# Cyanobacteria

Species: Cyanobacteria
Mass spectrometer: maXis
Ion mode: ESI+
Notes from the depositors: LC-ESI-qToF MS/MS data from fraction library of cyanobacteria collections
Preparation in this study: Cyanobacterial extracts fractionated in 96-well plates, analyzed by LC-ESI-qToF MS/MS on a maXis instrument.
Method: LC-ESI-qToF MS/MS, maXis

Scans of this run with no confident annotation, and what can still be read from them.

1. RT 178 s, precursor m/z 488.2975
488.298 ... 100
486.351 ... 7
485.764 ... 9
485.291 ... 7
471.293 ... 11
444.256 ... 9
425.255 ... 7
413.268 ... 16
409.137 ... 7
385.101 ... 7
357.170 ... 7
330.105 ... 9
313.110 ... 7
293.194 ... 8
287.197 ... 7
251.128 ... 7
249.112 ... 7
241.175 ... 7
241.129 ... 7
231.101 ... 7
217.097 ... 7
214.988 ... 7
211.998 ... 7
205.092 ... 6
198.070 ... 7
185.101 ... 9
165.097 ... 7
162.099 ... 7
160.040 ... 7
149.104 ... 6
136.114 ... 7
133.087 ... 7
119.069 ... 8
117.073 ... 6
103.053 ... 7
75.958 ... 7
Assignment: Tentatively glycocholic acid, CC(CCC(=O)NCC(=O)O)C1CCC2C3C(O)CC4CC(O)CCC4(C)C3CC(O)C12C or a related isomer (C26H43NO6, [M+Na]+). A better scan would help confirm this. Estimated probability 0.52.
Annotated peaks: 488.298: C26H43NNaO6+ precursor | 357.170: C19H26NaO5+ | 293.194: C14H29O6+ | 287.197: C17H28NaO2+ | 241.175: C12H26NaO3+ | 160.040: C9H6NO2+ | 119.069: C5H11O3+

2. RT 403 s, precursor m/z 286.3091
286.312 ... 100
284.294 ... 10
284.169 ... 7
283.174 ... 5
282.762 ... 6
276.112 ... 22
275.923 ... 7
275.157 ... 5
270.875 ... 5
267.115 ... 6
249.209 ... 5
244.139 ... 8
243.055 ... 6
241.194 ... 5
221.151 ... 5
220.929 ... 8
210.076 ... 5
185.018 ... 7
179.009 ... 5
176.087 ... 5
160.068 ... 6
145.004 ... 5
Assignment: Ion formula probably C18H40NO+. A better scan would help confirm this.

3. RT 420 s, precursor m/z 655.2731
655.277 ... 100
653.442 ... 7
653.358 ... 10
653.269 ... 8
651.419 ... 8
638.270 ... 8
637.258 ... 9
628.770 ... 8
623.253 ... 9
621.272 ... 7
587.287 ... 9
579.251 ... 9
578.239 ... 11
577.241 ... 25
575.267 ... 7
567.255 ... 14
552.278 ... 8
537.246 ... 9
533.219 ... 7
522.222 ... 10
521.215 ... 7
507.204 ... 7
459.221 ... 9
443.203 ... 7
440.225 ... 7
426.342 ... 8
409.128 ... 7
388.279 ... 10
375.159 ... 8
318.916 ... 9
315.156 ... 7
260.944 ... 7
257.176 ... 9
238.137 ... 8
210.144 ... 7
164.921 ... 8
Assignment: Ion formula probably C33H44NaO12+. Estimated probability 0.68.
Annotated peaks: 655.277: C33H44NaO12+ precursor | 637.258: C33H42NaO11+ loss of H2O | 623.253: C32H40NaO11+ loss of CH4O | 579.251: C31H40NaO9+ loss of C2H4O3 | 575.267: C32H40NaO8+ loss of CH4O4 | 507.204: C27H32NaO8+ | 257.176: C14H25O4+

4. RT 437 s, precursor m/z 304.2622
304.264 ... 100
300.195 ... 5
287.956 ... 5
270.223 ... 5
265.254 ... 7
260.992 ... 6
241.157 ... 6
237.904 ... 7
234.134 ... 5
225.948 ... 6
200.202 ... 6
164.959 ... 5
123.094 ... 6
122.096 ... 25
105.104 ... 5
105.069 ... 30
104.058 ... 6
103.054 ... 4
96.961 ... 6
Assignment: Tentatively Phenylethylamide 303.3, CCCCCCCCCCCC(=O)NCCc1ccccc1 or a related isomer (C20H33NO, [M+H]+). Estimated probability 0.51.
Annotated peaks: 304.264: C20H34NO+ precursor | 270.223: C19H28N+ loss of CH6O | 265.254: C18H33O+ loss of C2HN | 200.202: C12H26NO+ | 122.096: C8H12N+ | 105.069: C8H9+ | 103.054: C8H7+
Structure candidates for C20H33NO [M+H]+, most likely first: 44% Phenylethylamide 303.3, CCCCCCCCCCCC(=O)NCCc1ccccc1 | 3% N-[(4-methylphenyl)methyl]dodecanamide, CCCCCCCCCCCC(=O)NCc1ccc(C)cc1 | 53% something else

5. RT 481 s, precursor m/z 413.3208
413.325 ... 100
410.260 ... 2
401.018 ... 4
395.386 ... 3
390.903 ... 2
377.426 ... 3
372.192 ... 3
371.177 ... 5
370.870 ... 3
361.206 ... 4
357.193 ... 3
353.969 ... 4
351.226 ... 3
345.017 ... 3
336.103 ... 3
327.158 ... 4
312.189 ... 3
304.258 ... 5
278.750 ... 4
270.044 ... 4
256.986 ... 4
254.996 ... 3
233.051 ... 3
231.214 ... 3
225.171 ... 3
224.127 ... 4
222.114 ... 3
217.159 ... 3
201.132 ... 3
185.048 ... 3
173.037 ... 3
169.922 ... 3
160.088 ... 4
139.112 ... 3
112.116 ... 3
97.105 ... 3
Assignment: Ion formula probably C22H46NaO5+. This ion alone may not settle the call.

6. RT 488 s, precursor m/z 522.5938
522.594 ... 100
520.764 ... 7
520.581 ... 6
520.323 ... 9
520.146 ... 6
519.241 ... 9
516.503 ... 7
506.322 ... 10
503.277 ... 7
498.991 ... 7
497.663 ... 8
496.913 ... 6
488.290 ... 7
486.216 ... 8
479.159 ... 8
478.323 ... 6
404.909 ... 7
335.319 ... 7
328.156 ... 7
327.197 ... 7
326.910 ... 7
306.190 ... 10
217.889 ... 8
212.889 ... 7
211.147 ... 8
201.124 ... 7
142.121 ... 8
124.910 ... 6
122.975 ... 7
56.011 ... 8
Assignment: Ion formula probably C36H76N+. A better scan would help confirm this.

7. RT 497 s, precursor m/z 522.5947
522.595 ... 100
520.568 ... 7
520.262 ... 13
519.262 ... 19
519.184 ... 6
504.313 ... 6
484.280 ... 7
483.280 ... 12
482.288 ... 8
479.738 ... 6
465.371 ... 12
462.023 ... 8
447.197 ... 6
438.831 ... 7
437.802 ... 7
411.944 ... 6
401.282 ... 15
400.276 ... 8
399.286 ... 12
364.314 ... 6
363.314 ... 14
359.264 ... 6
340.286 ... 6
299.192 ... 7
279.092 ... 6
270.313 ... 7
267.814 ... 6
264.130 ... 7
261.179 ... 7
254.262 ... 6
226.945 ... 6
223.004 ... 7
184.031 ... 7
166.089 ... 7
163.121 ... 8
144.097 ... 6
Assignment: Ion formula probably C36H76N+. A better scan would help confirm this.

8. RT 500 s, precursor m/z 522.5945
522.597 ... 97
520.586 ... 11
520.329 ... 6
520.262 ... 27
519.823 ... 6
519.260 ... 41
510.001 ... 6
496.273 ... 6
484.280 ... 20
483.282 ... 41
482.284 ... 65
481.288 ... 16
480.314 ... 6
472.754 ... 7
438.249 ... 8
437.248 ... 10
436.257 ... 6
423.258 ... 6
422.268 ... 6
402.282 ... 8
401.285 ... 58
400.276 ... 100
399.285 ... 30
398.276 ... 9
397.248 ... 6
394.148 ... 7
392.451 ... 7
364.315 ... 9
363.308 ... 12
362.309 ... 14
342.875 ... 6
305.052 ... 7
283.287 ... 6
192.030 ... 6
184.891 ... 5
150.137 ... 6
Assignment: Ion formula probably C36H76N+. A better scan would help confirm this. Some main peaks are unassigned, so the spectrum may be mixed.

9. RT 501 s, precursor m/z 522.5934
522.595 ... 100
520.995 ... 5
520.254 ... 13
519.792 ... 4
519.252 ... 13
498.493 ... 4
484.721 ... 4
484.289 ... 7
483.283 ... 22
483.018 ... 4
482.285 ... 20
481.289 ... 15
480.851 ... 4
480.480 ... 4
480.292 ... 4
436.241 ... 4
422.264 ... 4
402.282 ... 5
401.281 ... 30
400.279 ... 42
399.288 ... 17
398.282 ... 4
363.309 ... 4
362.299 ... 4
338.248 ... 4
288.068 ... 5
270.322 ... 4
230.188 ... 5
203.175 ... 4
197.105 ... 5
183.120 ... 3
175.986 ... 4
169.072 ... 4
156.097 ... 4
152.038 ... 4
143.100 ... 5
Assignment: Ion formula probably C36H76N+. A better scan would help confirm this. Some main peaks are unassigned, so the spectrum may be mixed.

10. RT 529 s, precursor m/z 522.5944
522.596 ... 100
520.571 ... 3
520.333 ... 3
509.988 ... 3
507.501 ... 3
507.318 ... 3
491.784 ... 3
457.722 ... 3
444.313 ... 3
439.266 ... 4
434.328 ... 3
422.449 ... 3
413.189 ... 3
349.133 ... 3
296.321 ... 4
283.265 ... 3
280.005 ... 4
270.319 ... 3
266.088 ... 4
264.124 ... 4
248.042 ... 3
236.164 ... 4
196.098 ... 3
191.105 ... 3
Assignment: Ion formula probably C36H76N+. A better scan would help confirm this.

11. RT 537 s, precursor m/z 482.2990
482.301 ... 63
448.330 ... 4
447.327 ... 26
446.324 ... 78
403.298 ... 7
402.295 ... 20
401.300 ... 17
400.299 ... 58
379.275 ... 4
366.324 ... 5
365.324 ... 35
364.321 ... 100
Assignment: Likely formula C25H46ClNO4 ([M+Na]+, ion C25H46ClNNaO4+). Estimated probability 0.77.
Annotated peaks: 482.301: C25H46ClNNaO4+ precursor | 446.324: C25H45NNaO4+ loss of HCl | 402.295: C23H41NNaO3+ loss of C2H5ClO
Structure candidates for C25H46ClNO4 [M+Na]+, most likely first: 16% CCCCCCCCC(Cl)CCCCC=CCCC(=O)N(C)C(COC)COC(C)=O (in silico) | 3% CCCCCCC(Cl)CCCCCCC=CCCC(=O)N(C)C(COC)COC(C)=O (in silico) | 81% something else

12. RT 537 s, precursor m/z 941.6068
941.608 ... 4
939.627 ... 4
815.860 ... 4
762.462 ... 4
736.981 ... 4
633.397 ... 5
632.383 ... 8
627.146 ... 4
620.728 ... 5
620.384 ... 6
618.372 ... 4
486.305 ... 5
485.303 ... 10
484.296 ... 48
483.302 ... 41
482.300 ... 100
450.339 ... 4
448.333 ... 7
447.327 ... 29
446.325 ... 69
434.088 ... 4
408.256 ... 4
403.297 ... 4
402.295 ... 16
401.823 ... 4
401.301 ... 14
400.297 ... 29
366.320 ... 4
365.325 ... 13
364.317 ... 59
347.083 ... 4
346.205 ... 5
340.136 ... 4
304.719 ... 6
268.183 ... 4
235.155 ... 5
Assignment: Ion formula probably C50H92Cl2N2NaO8+. This ion alone may not settle the call. Estimated probability 0.71.

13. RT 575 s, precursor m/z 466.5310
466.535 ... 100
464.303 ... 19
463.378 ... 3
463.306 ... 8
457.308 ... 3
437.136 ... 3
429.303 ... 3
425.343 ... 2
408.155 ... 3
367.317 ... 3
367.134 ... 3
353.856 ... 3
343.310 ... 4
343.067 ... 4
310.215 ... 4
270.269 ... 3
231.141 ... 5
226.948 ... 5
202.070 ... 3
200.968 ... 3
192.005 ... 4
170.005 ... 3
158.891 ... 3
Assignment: Ion formula probably C32H68N+. A better scan would help confirm this.

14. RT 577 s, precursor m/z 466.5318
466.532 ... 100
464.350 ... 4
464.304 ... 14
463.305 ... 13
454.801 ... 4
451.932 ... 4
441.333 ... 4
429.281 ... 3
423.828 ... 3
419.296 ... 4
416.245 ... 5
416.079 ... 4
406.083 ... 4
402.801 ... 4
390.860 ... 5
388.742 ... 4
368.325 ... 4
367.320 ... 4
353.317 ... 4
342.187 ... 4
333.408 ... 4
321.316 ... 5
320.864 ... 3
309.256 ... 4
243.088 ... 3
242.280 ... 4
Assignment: Ion formula probably C32H68N+. A better scan would help confirm this.

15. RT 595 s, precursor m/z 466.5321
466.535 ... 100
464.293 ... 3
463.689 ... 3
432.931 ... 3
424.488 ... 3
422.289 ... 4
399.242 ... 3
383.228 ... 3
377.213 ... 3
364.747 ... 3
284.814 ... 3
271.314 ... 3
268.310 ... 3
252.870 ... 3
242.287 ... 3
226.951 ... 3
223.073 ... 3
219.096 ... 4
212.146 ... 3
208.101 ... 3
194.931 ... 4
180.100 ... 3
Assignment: Ion formula probably C32H68N+. A better scan would help confirm this.

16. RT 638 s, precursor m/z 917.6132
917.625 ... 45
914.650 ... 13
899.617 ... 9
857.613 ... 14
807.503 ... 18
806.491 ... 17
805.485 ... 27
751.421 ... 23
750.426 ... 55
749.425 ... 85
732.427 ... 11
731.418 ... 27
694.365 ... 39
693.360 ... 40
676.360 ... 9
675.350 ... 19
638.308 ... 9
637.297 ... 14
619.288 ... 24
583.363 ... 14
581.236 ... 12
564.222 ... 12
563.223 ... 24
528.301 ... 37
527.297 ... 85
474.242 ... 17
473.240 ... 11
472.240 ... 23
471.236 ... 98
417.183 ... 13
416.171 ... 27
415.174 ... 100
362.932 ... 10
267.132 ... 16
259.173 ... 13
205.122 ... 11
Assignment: [M+H]+ of C56H84O10; best candidate, uncertain: CC(C)(C)c1cc(CCC(=O)OCC(CO)(COC(=O)CCc2cc(C(C)(C)C)c(O)c(C(C)(C)C)c2)COC(=O)CCc2cc(C(C)(C)C)c(O)c(C(C)(C)C)c2)cc(C(C)(C)C)c1O. Estimated probability 0.64.
Annotated peaks: 807.503: C48H71O10+ | 805.485: C48H69O10+ | 749.425: C44H61O10+ | 731.418: C44H59O9+ | 693.360: C40H53O10+ | 675.350: C40H51O9+ | 637.297: C36H45O10+ | 619.288: C36H43O9+ | 583.363: C35H51O7+ | 581.236: C32H37O10+ | 563.223: C32H35O9+ | 527.297: C31H43O7+ | 417.183: C30H25O2+ | 205.122: C13H17O2+
Structure candidates for C56H84O10 [M+H]+, most likely first: 64% CC(C)(C)c1cc(CCC(=O)OCC(CO)(COC(=O)CCc2cc(C(C)(C)C)c(O)c(C(C)(C)C)c2)COC(=O)CCc2cc(C(C)(C)C)c(O)c(C(C)(C)C)c2)cc(C(C)(C)C)c1O | 36% something else
